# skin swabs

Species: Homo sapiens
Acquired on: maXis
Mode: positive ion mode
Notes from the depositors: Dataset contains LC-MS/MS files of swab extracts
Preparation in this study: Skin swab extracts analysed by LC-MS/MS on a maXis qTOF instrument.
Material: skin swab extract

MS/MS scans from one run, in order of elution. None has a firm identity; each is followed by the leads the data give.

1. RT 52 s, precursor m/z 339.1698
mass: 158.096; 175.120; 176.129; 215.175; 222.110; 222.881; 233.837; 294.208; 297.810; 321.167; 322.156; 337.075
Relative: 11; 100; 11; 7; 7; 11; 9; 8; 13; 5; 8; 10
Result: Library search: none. Formula candidates: C20H23N2O3+ (45% of fragment height).

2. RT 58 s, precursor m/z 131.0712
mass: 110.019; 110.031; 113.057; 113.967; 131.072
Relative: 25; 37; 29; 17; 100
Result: Ion formula probably C6H11O3+.

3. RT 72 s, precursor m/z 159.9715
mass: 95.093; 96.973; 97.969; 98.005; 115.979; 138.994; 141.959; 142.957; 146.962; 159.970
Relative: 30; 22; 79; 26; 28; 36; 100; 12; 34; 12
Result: Ion formula probably C4H2NO4S+. A better scan would help confirm this. Estimated probability 0.66.
Peaks: m/z 97.969 C3NOS+ loss of CH2O3; m/z 115.979 C3H2NO2S+ loss of CO2; m/z 141.959 C4NO3S+ loss of H2O; m/z 159.970 C4H2NO4S+ precursor

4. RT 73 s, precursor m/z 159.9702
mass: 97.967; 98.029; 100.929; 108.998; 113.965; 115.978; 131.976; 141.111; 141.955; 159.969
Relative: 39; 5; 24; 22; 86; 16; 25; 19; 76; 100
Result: Reads as inorganic or metal-containing ion. Estimated probability 0.80.

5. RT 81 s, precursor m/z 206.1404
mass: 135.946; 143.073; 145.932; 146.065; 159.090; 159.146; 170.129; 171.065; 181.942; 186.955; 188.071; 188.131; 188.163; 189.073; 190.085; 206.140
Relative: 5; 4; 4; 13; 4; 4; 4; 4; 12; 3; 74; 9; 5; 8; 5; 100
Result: Ion formula C9H20NO4+; adduct and structure open.

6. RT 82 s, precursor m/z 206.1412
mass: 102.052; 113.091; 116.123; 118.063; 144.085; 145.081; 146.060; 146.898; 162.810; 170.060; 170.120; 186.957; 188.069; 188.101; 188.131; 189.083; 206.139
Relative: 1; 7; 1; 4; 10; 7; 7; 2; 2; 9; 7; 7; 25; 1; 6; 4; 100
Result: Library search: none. Formula: undetermined. Mass differences fit H2O to 188.131, 2 H2O to 170.120.

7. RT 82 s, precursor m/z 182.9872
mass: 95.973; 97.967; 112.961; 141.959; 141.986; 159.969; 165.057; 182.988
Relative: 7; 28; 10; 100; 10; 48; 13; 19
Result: Reads as inorganic or metal-containing ion. Estimated probability 0.80.

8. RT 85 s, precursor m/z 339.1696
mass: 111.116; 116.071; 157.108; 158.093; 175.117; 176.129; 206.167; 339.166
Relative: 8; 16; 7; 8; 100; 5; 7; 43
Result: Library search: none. Formula: undetermined. Small ions: 116.071 C5H10NO2+, 111.116 C8H15+.

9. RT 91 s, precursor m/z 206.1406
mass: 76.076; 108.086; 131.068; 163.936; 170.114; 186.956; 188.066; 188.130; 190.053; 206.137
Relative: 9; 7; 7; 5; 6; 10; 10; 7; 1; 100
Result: Ion formula C9H20NO4+; adduct and structure open.

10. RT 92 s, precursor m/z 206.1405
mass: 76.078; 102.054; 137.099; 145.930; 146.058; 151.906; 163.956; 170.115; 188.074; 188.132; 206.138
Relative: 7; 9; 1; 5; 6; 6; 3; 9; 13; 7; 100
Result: Ion formula probably C9H20NO4+.

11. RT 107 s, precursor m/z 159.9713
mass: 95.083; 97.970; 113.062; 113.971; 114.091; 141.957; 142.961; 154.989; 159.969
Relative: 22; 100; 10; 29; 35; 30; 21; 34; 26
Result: Ion formula probably C4H2NO4S+. A better scan would help confirm this.

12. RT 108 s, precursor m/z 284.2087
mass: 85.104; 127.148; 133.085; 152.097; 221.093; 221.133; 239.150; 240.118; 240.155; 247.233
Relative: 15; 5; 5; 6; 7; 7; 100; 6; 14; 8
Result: Likely formula C12H26O6 ([M+NH4]+, ion C12H30NO6+). A better scan would help confirm this. Estimated probability 0.85.
Structure candidates for C12H26O6 [M+NH4]+, most likely first: 3,6,9,12,15-Pentaoxaheptadecan-1-ol, CCOCCOCCOCCOCCOCCO: 0.49; not listed: 0.51
Peaks: m/z 127.148 C9H19+ loss of C3H11NO6; m/z 133.085 C6H13O3+ loss of C6H17NO3; m/z 239.150 C10H23O6+ loss of C2H7N

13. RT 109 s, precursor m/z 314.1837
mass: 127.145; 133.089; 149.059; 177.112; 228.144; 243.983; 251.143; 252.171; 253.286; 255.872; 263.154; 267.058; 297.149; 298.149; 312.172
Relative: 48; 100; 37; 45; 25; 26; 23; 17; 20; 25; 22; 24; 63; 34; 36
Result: Ion formula probably C12H28NO8+. A better scan would help confirm this. Some main peaks are unassigned, so the spectrum may be mixed.

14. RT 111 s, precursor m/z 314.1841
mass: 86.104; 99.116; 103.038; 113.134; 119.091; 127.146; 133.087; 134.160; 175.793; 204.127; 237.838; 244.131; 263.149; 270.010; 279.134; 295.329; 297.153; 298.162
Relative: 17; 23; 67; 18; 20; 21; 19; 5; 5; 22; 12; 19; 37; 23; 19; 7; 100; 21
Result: Likely formula C12H24O8 ([M+NH4]+, ion C12H28NO8+). A better scan would help confirm this. Estimated probability 0.73.
Peaks: m/z 99.116 C7H15+; m/z 103.038 C4H7O3+; m/z 113.134 C8H17+; m/z 127.146 C9H19+ loss of C3H9NO8; m/z 133.087 C6H13O3+ loss of C6H15NO5; m/z 297.153 C12H25O8+ loss of NH3

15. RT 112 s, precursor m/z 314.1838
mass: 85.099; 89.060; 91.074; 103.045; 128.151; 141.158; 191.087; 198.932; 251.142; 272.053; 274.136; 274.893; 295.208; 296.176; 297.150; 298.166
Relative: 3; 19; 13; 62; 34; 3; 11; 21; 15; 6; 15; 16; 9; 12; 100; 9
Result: Ion formula probably C12H28NO8+. A better scan would help confirm this. Some main peaks are unassigned, so the spectrum may be mixed.

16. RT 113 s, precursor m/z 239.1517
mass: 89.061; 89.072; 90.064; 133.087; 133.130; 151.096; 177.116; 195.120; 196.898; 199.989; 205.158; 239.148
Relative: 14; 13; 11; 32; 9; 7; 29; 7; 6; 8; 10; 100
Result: Ion formula C10H23O6+; adduct and structure open. A better scan would help confirm this.

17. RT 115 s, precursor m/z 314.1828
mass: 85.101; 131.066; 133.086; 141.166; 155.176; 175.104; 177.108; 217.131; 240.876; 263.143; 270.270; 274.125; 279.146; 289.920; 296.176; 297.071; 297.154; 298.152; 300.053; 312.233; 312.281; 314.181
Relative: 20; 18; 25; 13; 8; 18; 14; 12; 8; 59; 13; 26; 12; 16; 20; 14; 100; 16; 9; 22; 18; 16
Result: Ion formula probably C12H28NO8+. A better scan would help confirm this.

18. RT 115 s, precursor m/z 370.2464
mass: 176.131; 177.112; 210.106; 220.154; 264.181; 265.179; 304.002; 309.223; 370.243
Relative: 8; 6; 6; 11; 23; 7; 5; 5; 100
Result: Likely formula C16H35NO8 ([M+H]+, ion C16H36NO8+). A better scan would help confirm this. Estimated probability 0.81.
Structure candidates for C16H35NO8 [M+H]+, most likely first: OCCOCCOCCNCCOCCOCCOCCOCCO: 0.23; OCCOCCOCCN(CCOCCO)CCOCCOCCO: 0.13; OCCOCCNCCOCCOCCOCCOCCOCCO: 0.05; not listed: 0.59
Peaks: m/z 177.112 C8H17O4+ loss of C8H19NO4; m/z 220.154 C10H22NO4+ loss of C6H14O4; m/z 264.181 C12H26NO5+ loss of C4H10O3; m/z 370.243 C16H36NO8+ precursor

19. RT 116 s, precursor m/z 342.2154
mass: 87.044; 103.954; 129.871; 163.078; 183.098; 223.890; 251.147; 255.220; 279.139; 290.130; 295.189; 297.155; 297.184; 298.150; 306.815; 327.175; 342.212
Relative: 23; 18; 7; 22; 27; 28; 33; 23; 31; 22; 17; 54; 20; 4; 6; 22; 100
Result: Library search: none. Formula: undetermined. Mass differences fit C2H7N to 297.155. Small ions: 87.044 C4H7O2+.

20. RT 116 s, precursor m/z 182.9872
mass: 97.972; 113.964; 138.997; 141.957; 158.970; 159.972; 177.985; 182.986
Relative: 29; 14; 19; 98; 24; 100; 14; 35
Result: Reads as inorganic or metal-containing ion. Estimated probability 0.80.

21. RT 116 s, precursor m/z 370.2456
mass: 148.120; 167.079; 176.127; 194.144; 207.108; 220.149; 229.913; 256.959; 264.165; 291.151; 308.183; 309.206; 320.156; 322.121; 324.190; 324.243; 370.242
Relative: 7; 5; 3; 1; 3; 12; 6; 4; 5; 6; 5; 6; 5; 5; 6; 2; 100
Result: Ion formula probably C16H36NO8+. A better scan would help confirm this.

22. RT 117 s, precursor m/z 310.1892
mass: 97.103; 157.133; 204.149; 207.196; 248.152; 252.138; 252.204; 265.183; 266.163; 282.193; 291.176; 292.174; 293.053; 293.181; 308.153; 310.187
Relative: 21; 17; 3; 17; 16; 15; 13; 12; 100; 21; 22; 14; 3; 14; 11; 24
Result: Ion formula probably C13H28NO7+. A better scan would help confirm this. Some main peaks are unassigned, so the spectrum may be mixed.
